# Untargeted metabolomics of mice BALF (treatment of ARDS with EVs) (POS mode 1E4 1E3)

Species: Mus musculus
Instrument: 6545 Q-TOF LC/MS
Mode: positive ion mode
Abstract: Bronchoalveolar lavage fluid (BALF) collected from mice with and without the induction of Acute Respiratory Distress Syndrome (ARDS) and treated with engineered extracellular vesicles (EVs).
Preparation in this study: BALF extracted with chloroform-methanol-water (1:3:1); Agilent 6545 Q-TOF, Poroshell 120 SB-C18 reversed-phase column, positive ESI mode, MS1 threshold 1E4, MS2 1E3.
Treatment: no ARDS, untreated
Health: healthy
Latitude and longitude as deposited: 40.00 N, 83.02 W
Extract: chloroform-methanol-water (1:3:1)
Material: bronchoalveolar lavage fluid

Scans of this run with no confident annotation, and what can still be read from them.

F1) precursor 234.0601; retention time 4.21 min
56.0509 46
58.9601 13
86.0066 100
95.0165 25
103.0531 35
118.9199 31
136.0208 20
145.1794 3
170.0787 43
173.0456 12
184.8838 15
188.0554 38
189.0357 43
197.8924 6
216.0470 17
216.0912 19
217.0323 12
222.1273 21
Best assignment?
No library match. No formula scored well. Mass differences fit NH3 to 217.0323, CH2O2 to 188.0554.

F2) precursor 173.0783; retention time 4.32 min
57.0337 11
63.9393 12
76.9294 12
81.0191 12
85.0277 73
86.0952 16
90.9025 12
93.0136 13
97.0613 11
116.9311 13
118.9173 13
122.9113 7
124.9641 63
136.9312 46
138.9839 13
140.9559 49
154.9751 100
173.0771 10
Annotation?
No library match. No formula scored well.

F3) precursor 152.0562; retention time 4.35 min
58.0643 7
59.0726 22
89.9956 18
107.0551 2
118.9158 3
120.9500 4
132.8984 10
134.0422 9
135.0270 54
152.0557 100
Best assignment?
Tentative composition C5H6N5O+. This spectrum alone may not be enough to confirm it.

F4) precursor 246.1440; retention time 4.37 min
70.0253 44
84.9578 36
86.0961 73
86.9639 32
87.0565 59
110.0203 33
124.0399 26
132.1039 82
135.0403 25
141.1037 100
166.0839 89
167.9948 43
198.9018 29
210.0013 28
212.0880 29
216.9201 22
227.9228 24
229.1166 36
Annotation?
Tentative composition C10H20N3O4+. Much of the strong signal is not assigned to this ion.

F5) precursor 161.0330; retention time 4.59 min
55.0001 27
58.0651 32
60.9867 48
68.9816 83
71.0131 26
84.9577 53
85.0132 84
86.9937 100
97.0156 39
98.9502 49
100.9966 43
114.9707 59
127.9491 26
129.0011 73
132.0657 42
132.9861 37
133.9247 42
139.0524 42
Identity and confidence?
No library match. No formula scored well.

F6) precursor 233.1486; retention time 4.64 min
56.0488 6 C3H6N+
60.0433 5 C2H6NO+
70.0630 12
74.0597 100 C3H8NO+
83.0223 5
84.9590 7
85.0268 5 C4H5O2+
86.0961 17 C5H12N+
132.1031 16
140.9240 7
142.0011 6
152.9574 5
156.9263 4
168.9464 6
184.9226 6
196.8714 8
196.9845 5
200.9365 5
Best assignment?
C10H21N2O4+; most likely C10H20N2O4 as [M+H]+. No structure assigned. Class: Carboxylic acids and derivatives.

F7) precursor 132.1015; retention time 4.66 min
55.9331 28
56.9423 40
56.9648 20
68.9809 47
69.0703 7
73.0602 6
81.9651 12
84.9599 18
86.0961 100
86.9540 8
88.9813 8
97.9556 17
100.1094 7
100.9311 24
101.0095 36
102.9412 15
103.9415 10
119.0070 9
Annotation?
C6H14NO2+; most likely C6H13NO2 as [M+H]+. No structure assigned. Much of the strong signal is not assigned to this ion.

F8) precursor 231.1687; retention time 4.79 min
74.9283 5
86.0959 100 C5H12N+
118.0850 3
138.9166 4
138.9593 6
150.9647 5
160.9170 3
166.9062 4
166.9554 5
173.0774 3
180.9757 12
181.0423 3
182.9344 5
185.9550 5
198.9399 11
199.0078 4
199.0541 3
212.9466 9
What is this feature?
Tentative composition C11H23N2O3+. Class: Carboxylic acids and derivatives.
Structure candidates for C11H22N2O3 [M+H]+, most likely first: Leucylvaline, CC(C)CC(N)C(=O)NC(C(=O)O)C(C)C: 0.14; not listed: 0.86

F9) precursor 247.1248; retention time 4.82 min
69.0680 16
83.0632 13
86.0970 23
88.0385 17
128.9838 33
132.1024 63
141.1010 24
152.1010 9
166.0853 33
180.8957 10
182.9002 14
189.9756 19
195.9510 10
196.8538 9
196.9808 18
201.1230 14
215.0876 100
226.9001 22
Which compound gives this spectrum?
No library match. No formula scored well.

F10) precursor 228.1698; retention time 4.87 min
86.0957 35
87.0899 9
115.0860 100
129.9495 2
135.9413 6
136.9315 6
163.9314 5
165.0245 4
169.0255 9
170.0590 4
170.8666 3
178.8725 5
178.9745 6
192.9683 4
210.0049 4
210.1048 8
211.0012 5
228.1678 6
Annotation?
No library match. No formula scored well.

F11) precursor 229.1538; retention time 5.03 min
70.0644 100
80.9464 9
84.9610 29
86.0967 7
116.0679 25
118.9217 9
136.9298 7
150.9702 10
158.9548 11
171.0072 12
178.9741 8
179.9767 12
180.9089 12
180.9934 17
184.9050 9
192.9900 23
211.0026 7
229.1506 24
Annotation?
C11H21N2O3+; most likely C11H20N2O3 as [M+H]+. No structure assigned. Much of the strong signal is not assigned to this ion.

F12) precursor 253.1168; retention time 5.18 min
60.0442 100 C2H6NO+
70.0264 10
76.9273 7
84.9605 5
118.9965 10
120.0805 82 C8H10N+
129.1395 11
159.9235 8
162.0867 12
162.9188 7
166.0853 97 C9H12NO2+
195.0622 6
206.8979 8
206.9105 7
207.1105 18 C11H15N2O2+
216.9387 12
220.9274 9
250.0641 9
Identity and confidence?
Tentative composition C12H17N2O4+. This spectrum alone may not be enough to confirm it.
Structure candidates for C12H16N2O4 [M+H]+, most likely first: H-Phe-Ser-OH, NC(Cc1ccccc1)C(=O)NC(CO)C(=O)O: 0.32; not listed: 0.68

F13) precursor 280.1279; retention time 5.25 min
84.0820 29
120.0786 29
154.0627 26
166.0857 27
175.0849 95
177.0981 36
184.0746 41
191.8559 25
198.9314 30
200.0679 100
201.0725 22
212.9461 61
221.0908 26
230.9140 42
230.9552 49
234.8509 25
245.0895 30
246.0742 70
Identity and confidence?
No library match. No formula scored well. Mass differences fit H2O + NH3 to 245.0895.

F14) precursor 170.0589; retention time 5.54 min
81.9529 4
87.0248 10
89.9936 4
102.0176 4
106.0621 2
109.9673 10
111.1121 1
115.0539 36 C9H7+
116.9313 4
120.0076 11
122.0103 7
122.9682 14
134.0256 3
135.0209 17
140.0507 6
142.0649 42 C10H8N+
152.0330 2
170.0593 100 C11H8NO+ precursor
What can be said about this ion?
Tentative composition C11H8NO+.
Structure candidates for C11H9NO2 [M+H-H2O]+, most likely first: Indoleacrylic acid, O=C(O)C=Cc1c[nH]c2ccccc12: 0.30; not listed: 0.70

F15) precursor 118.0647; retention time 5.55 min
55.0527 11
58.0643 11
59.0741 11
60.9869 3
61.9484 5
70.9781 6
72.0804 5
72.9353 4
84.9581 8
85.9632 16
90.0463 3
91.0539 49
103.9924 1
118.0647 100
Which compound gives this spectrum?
Composition C8H8N+; not identified further.

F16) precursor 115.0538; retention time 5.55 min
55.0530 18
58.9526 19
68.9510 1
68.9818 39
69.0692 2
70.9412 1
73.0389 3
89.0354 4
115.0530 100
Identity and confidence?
Composition C9H7+; not identified further. This ion alone may not settle the call.

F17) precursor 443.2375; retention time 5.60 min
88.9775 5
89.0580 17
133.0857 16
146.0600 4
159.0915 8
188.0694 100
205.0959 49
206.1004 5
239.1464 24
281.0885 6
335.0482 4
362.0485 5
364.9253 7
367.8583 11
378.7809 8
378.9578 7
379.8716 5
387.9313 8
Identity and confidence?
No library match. Candidate ion formulas, none certain: C21H35N2O8+ (score 0.17, explains 53%).

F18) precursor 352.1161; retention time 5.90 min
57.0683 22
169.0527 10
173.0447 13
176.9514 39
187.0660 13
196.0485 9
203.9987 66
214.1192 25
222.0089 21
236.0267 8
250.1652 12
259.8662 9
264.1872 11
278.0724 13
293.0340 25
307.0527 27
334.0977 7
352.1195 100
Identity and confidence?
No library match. No formula scored well.

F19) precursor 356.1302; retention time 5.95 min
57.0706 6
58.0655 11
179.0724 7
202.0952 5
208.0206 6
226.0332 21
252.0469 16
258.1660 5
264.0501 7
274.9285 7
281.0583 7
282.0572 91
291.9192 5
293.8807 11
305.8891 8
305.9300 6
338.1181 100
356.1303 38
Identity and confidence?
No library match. No formula scored well. Mass differences fit H2O to 338.1181.

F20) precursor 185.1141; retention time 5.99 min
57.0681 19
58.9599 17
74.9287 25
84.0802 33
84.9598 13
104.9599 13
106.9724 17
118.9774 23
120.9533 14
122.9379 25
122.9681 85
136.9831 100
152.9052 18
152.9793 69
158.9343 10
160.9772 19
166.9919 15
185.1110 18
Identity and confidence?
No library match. No formula scored well.

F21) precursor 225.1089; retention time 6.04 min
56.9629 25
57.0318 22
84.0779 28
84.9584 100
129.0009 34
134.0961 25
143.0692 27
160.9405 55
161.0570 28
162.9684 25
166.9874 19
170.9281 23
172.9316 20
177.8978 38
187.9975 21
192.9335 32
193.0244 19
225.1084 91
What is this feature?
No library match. No formula scored well.

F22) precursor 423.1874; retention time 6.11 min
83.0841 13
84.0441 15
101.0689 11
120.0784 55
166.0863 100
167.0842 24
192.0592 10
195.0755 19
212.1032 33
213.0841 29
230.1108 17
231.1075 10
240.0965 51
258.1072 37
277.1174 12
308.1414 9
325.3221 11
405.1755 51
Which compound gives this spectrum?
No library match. Candidate ion formulas, none certain: C22H28N2NaO5+ (score 0.25, explains 87%). Mass differences fit H2O to 405.1755.

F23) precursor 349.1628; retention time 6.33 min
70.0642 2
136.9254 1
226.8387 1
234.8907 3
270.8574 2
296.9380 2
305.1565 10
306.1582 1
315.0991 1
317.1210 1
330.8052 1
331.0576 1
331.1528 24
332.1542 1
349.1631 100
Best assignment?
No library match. No formula scored well. Mass differences fit H2O to 331.1528.

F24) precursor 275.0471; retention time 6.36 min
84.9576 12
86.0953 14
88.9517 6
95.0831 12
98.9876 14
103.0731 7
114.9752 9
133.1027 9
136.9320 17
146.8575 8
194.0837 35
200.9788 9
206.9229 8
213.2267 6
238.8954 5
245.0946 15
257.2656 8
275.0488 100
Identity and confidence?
[M+H]+ of C13H10N2O3S; best candidate, uncertain: Ensulizole, O=S(=O)(O)c1ccc2nc(-c3ccccc3)[nH]c2c1.

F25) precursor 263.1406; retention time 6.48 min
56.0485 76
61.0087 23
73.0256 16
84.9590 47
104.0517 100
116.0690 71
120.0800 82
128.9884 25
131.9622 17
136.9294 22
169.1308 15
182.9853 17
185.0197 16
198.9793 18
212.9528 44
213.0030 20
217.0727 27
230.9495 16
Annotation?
[M+H]+ of C11H22N2O3S; a weak lead is Met-Leu, CSCCC(N)C(=O)NC(CC(C)C)C(=O)O or something close to it.
